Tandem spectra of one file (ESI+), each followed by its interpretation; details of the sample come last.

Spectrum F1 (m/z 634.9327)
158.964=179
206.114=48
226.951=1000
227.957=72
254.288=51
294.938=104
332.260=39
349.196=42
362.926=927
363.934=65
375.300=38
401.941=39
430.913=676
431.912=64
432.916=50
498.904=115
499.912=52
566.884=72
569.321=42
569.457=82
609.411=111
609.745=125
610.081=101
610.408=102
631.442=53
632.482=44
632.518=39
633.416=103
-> Reads as inorganic or metal-containing ion. Estimated probability 0.80. Observed at 11.8 min.

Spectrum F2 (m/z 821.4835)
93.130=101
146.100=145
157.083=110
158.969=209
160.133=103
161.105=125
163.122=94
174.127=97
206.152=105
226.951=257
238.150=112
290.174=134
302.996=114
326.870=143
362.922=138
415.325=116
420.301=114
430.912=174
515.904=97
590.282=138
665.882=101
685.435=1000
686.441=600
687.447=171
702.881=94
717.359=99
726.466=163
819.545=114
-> Tentative composition C46H70NaO11+. Another ion of the same compound would help confirm this. Estimated probability 0.54. Observed at 12.0 min.

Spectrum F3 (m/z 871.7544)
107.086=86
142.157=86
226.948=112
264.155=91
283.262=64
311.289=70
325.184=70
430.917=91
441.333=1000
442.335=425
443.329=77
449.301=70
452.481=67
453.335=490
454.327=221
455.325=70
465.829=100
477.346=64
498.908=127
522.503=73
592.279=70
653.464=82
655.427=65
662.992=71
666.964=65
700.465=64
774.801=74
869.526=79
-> Tentative composition C55H100NO6+. What was isolated is the M+1 isotope of that ion. Estimated probability 0.61. Observed at 10.0 min.

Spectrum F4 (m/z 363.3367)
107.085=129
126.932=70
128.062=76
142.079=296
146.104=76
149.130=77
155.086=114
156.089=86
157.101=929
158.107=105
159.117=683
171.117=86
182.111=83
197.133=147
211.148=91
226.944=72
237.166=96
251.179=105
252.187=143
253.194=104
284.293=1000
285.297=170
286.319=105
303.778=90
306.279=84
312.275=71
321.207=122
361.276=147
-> Tentative composition C23H43N2O+. Another ion of the same compound would help confirm this. Estimated probability 0.53. Observed at 9.0 min.

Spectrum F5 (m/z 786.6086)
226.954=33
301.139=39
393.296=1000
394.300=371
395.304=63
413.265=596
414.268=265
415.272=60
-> Tentative composition C44H85NO8P+. This scan alone may not settle the call. Estimated probability 0.64. Observed at 10.1 min.

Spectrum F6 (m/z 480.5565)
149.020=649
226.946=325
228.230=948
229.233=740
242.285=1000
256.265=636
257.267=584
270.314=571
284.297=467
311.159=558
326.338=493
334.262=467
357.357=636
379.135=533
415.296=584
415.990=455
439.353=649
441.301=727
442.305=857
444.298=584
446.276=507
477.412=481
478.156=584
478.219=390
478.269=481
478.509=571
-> Tentative composition C33H70N+. This scan alone may not settle the call. Observed at 11.9 min.

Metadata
Sample origin: Cyanobacteria
Mass spectrometer: maXis
Preparation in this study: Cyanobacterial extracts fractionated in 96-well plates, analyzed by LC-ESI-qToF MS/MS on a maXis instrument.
Method: LC-ESI-qToF MS/MS, maXis
Project: Cyanobacteria
